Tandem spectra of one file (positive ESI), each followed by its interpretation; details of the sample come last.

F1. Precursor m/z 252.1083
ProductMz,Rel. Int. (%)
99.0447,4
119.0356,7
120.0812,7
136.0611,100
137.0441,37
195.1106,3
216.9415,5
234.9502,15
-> [M+H]+ of C10H13N5O3; best candidate, uncertain: Deoxyadenosine, Nc1ncnc2c1ncn2C1CC(O)C(CO)O1. (p = 0.60). Elutes at 75 s.
Annotated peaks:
m/z 99.0447 C5H7O2+ loss of C5H7N5O
m/z 119.0356 C5H3N4+ loss of C5H11NO3
m/z 120.0812 C8H10N+ loss of C2H4N4O3
m/z 136.0611 C5H6N5+ loss of C5H8O3
Chance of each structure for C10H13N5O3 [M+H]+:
Deoxyadenosine, Nc1ncnc2c1ncn2C1CC(O)C(CO)O1 (60%)
cordycepin, Nc1ncnc2c1ncn2C1OC(CO)CC1O (5%)
5'-deoxyadenosine, CC1OC(n2cnc3c(N)ncnc32)C(O)C1O (4%)
not listed (31%)

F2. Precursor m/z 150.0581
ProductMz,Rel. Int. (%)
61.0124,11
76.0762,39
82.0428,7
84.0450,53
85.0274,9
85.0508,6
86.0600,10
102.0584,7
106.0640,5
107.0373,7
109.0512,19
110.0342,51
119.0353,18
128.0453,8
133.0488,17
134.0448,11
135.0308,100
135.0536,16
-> Ion formula probably C5H12NO2S+. Some main peaks are unassigned, so the spectrum may be mixed. Elutes at 22 s.

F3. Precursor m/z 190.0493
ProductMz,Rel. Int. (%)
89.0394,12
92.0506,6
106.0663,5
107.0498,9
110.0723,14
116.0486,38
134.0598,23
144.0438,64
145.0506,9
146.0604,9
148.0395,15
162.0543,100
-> [M+H]+ of C10H7NO3; best candidate, uncertain: Kynurenic acid, O=C(O)c1cc(=O)c2ccccc2[nH]1. Likely class: Quinolines and derivatives. (p = 0.57). Elutes at 205 s.
Annotated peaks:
m/z 89.0394 C7H5+ loss of C3H3NO3
m/z 107.0498 C7H7O+ loss of C3HNO2
m/z 116.0486 C8H6N+ loss of C2H2O3
m/z 134.0598 C8H8NO+ loss of C2O2
m/z 144.0438 C9H6NO+ loss of CH2O2
m/z 146.0604 C9H8NO+ loss of CO2
m/z 148.0395 C8H6NO2+ loss of C2H2O
m/z 162.0543 C9H8NO2+ loss of CO
Chance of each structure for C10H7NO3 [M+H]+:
Kynurenic acid, O=C(O)c1cc(=O)c2ccccc2[nH]1 (57%)
8-hydroxy-2-quinolinecarboxylic acid, O=C(O)c1ccc2cccc(O)c2n1 (5%)
not listed (38%)

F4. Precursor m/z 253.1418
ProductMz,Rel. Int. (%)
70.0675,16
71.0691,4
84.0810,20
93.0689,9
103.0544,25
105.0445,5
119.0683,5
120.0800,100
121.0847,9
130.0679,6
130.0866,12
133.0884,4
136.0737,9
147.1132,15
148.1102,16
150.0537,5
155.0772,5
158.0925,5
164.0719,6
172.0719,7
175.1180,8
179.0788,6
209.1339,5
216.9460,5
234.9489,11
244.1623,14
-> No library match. No confident formula. Low-mass fragments fit 130.0866 C6H12NO2+, 120.0800 C8H10N+, 105.0445 C6H5N2+, 103.0544 C8H7+, 93.0689 C7H9+, 84.0810 C5H10N+. Elutes at 181 s.

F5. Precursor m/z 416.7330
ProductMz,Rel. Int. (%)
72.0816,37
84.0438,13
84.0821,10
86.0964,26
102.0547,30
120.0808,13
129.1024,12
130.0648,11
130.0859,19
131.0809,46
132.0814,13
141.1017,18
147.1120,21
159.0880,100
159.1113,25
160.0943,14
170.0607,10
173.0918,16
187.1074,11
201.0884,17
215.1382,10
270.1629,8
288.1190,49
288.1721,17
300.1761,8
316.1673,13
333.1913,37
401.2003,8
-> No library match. No confident formula. Low-mass fragments fit 147.1120 C6H15N2O2+, 131.0809 C5H11N2O2+, 130.0648 C9H8N+, 129.1024 C6H13N2O+, 120.0808 C8H10N+, 102.0547 C4H8NO2+, 86.0964 C5H12N+, 84.0438 C4H6NO+, 72.0816 C4H10N+. Elutes at 232 s.

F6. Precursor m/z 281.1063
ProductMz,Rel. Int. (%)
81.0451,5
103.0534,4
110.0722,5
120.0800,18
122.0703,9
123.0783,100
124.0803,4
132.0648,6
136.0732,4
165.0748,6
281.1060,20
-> Ion formula probably C12H17N4O2S+. (p = 0.58). Elutes at 181 s.
Annotated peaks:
m/z 81.0451 C4H5N2+
m/z 103.0534 C8H7+ loss of C4H10N4O2S
m/z 120.0800 C8H10N+ loss of C4H7N3O2S
m/z 122.0703 C6H8N3+ loss of C6H9NO2S
m/z 123.0783 C6H9N3+•
m/z 281.1060 precursor
Chance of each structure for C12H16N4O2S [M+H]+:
Cc1ncc(Cn2c(C)c(CCO)sc2=O)c(N)n1 (44%)
not listed (56%)

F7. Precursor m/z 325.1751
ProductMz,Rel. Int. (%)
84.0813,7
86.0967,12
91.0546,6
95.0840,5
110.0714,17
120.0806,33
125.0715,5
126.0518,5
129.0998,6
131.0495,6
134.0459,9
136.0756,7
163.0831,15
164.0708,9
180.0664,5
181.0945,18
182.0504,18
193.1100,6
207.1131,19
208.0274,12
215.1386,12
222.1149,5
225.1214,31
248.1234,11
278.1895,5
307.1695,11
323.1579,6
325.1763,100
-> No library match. Tentative formulas, best first: C16H25N2O5+, score 0.22. Low-mass fragments fit 125.0715 C6H9N2O+, 120.0806 C8H10N+, 91.0546 C7H7+, 86.0967 C5H12N+, 84.0813 C5H10N+. Elutes at 218 s.

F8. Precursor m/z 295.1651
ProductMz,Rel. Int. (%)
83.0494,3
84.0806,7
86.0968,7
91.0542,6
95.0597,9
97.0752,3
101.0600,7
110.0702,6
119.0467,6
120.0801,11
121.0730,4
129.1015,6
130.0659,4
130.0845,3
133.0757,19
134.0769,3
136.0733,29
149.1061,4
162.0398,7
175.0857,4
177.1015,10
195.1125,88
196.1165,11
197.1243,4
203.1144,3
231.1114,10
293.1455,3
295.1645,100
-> Ion formula probably C15H23N2O4+. This scan alone may not settle the call. (p = 0.87). Elutes at 207 s.
Annotated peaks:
m/z 84.0806 C5H10N+
m/z 86.0968 C5H12N+
m/z 91.0542 C7H7+
m/z 95.0597 C5H7N2+
m/z 101.0600 C5H9O2+ loss of C10H14N2O2
m/z 120.0801 C8H10N+ loss of C7H13NO4
m/z 129.1015 C6H13N2O+ loss of C9H10O3
m/z 133.0757 C8H9N2+ loss of C7H14O4
m/z 149.1061 C9H13N2+ loss of C6H10O4
m/z 175.0857 C10H11N2O+ loss of C5H12O3
m/z 177.1015 C10H13N2O+ loss of C5H10O3
m/z 195.1125 C10H15N2O2+ loss of C5H8O2
m/z 231.1114 C13H15N2O2+ loss of C2H8O2
m/z 295.1645 precursor

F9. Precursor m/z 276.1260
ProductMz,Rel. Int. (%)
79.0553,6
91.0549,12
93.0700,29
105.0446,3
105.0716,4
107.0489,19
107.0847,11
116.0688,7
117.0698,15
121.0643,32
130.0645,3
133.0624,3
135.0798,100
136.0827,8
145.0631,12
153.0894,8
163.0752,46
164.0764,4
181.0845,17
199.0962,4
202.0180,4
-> Ion formula probably C12H22NO4S+. (p = 0.66). Elutes at 220 s.
Annotated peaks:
m/z 91.0549 C7H7+ loss of C5H15NO4S
m/z 93.0700 C7H9+ loss of C5H13NO4S
m/z 107.0489 C7H7O+ loss of C5H15NO3S
m/z 107.0847 C8H11+ loss of C4H11NO4S
m/z 117.0698 C9H9+ loss of C3H13NO4S
m/z 121.0643 C8H9O+ loss of C4H13NO3S
m/z 135.0798 C9H11O+ loss of C3H11NO3S
m/z 163.0752 C10H11O2+ loss of C2H11NO2S
m/z 181.0845 C10H13O3+ loss of C2H9NOS

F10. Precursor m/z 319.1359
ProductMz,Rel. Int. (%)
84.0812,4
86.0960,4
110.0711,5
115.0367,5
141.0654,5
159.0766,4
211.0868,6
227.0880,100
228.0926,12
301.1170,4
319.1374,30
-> Ion formula probably C14H23O8+. The call may need more than this one scan. Some main peaks are unassigned, so the spectrum may be mixed. Elutes at 187 s.

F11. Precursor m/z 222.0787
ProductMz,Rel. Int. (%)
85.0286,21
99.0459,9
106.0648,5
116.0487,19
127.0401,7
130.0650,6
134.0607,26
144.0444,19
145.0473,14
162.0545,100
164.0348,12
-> Ion formula probably C8H16NO4S+. The call may need more than this one scan. Some main peaks are unassigned, so the spectrum may be mixed. Elutes at 55 s.

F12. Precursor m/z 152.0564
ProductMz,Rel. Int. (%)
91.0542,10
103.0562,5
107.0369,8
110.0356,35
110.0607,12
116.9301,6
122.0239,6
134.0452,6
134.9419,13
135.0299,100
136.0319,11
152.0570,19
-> Ion formula C5H6N5O+; adduct and structure open. This scan alone may not settle the call. (p = 0.98). Elutes at 73 s.
Annotated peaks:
m/z 110.0356 C4H4N3O+ loss of CH2N2
m/z 134.0452 C5H4N5+ loss of H2O
m/z 135.0299 C5H3N4O+ loss of NH3
m/z 152.0570 precursor

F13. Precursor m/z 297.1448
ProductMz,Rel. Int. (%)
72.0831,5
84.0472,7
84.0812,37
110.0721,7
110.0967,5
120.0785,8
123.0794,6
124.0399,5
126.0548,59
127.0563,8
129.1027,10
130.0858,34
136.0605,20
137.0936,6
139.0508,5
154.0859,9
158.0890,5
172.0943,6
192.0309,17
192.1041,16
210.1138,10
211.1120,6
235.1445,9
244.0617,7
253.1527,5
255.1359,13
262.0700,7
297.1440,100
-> Ion formula probably C14H21N2O5+. (p = 0.65). Elutes at 182 s.
Annotated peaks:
m/z 84.0812 C5H10N+
m/z 110.0967 C7H12N+ loss of C7H9NO5
m/z 123.0794 C8H11O+ loss of C6H10N2O4
m/z 124.0399 C6H6NO2+ loss of C8H15NO3
m/z 126.0548 C6H8NO2+ loss of C8H13NO3
m/z 129.1027 C6H13N2O+ loss of C8H8O4
m/z 130.0858 C6H12NO2+ loss of C8H9NO3
m/z 136.0605 C4H10NO4+ loss of C10H11NO
m/z 139.0508 C6H7N2O2+ loss of C8H14O3
m/z 154.0859 C8H12NO2+ loss of C6H9NO3
m/z 235.1445 C13H19N2O2+ loss of CH2O3
m/z 253.1527 C13H21N2O3+ loss of CO2
m/z 297.1440 precursor
Chance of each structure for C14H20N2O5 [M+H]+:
CC(=O)NC(CCCCn1cc(O)c(=O)cc1C)C(=O)O (in silico) (12%)
CC(=O)NC(CCCCn1ccc(=O)c(O)c1C)C(=O)O (in silico) (3%)
not listed (85%)

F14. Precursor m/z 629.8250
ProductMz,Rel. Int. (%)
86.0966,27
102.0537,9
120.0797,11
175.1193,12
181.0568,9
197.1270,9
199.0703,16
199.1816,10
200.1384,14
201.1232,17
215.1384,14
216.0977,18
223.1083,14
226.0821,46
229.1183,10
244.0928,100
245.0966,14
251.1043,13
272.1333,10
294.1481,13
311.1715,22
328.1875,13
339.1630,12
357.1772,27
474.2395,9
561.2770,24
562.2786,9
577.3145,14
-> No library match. No confident formula. Low-mass fragments fit 120.0797 C8H10N+, 102.0537 C4H8NO2+, 86.0966 C5H12N+. Elutes at 234 s.

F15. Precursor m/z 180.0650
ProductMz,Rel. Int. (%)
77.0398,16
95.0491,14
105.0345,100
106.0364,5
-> Ion formula C9H10NO3+; adduct and structure open. This scan alone may not settle the call. Elutes at 197 s.

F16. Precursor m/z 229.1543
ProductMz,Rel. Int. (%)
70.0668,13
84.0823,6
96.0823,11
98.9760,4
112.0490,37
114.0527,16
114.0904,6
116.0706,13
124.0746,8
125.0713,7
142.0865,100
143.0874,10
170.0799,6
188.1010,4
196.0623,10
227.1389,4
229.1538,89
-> Ion formula probably C11H21N2O3+. This scan alone may not settle the call. (p = 0.89). Elutes at 28 s.
Annotated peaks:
m/z 114.0904 C6H12NO+ loss of C5H9NO2
m/z 116.0706 C5H10NO2+ loss of C6H11NO
m/z 124.0746 C7H10NO+ loss of C4H11NO2
m/z 125.0713 C6H9N2O+ loss of C5H12O2
m/z 142.0865 C7H12NO2+ loss of C4H9NO
m/z 170.0799 C8H12NO3+ loss of C3H9N
m/z 229.1538 precursor
Chance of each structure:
Tmap, CC(C(=O)N1CCCC1C(=O)[O-])[N+](C)(C)C as [M]+ (30%)
C[N+](C)(C)CCC(=O)N1CCCC1C(=O)O as [M]+ (in silico) (4%)
not listed (66%)

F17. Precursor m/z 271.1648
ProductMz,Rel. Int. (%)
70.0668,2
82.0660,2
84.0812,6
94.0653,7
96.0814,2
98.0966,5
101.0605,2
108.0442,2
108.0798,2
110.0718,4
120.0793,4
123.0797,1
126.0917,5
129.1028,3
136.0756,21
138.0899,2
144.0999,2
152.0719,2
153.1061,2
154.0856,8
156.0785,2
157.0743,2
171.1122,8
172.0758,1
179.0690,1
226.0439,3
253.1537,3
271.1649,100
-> Ion C13H23N2O4+, likely [M+H]+ of C13H22N2O4; structure open. (p = 0.75). Elutes at 205 s.
Annotated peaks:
m/z 84.0812 C5H10N+ loss of C8H13NO4
m/z 94.0653 C6H8N+ loss of C7H15NO4
m/z 96.0814 C6H10N+ loss of C7H13NO4
m/z 98.0966 C6H12N+ loss of C7H11NO4
m/z 101.0605 C5H9O2+ loss of C8H14N2O2
m/z 108.0442 C6H6NO+ loss of C7H17NO3
m/z 108.0798 C7H10N+ loss of C6H13NO4
m/z 123.0797 C8H11O+ loss of C5H12N2O3
m/z 126.0917 C7H12NO+ loss of C6H11NO3
m/z 129.1028 C6H13N2O+ loss of C7H10O3
m/z 136.0756 C8H10NO+ loss of C5H13NO3
m/z 138.0899 C8H12NO+ loss of C5H11NO3
m/z 154.0856 C8H12NO2+ loss of C5H11NO2
m/z 171.1122 C8H15N2O2+ loss of C5H8O2
m/z 172.0758 C11H10NO+ loss of C2H13NO3
m/z 179.0690 C10H11O3+ loss of C3H12N2O
m/z 253.1537 C13H21N2O3+ loss of H2O
m/z 271.1649 precursor
Chance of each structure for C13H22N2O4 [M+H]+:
O=C(O)CCCCN=CCC=NCCCCC(=O)O (in silico) (10%)
not listed (90%)

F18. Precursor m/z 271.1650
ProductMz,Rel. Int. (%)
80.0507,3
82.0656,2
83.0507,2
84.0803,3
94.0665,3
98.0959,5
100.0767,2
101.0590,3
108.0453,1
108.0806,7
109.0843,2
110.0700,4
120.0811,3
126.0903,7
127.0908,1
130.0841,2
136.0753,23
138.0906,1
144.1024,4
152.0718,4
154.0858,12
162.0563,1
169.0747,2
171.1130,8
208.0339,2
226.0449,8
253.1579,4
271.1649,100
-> Ion C13H23N2O4+, likely [M+H]+ of C13H22N2O4; structure open. (p = 0.76). Elutes at 203 s.
Annotated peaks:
m/z 82.0656 C5H8N+ loss of C8H15NO4
m/z 84.0803 C5H10N+ loss of C8H13NO4
m/z 98.0959 C6H12N+ loss of C7H11NO4
m/z 101.0590 C5H9O2+ loss of C8H14N2O2
m/z 108.0806 C7H10N+ loss of C6H13NO4
m/z 120.0811 C8H10N+ loss of C5H13NO4
m/z 126.0903 C7H12NO+ loss of C6H11NO3
m/z 136.0753 C8H10NO+ loss of C5H13NO3
m/z 138.0906 C8H12NO+ loss of C5H11NO3
m/z 144.1024 C7H14NO2+ loss of C6H9NO2
m/z 154.0858 C8H12NO2+ loss of C5H11NO2
m/z 169.0747 C11H9N2+ loss of C2H14O4
m/z 171.1130 C8H15N2O2+ loss of C5H8O2
m/z 271.1649 precursor
Chance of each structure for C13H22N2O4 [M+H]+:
O=C(O)CCCCN=CCC=NCCCCC(=O)O (in silico) (10%)
not listed (90%)

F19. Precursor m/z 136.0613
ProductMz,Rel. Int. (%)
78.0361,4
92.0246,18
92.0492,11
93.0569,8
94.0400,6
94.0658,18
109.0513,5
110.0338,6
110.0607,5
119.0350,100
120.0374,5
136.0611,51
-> Ion formula probably C5H6N5+. The call may need more than this one scan. (p = 0.72). Elutes at 20 s.
Annotated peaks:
m/z 92.0246 C4H2N3+ loss of CH4N2
m/z 94.0400 C4H4N3+ loss of CH2N2
m/z 109.0513 C4H5N4+ loss of HCN
m/z 119.0350 C5H3N4+ loss of NH3
m/z 136.0611 precursor

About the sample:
Source: Mus musculus
Mass spectrometer: maXis
Preparation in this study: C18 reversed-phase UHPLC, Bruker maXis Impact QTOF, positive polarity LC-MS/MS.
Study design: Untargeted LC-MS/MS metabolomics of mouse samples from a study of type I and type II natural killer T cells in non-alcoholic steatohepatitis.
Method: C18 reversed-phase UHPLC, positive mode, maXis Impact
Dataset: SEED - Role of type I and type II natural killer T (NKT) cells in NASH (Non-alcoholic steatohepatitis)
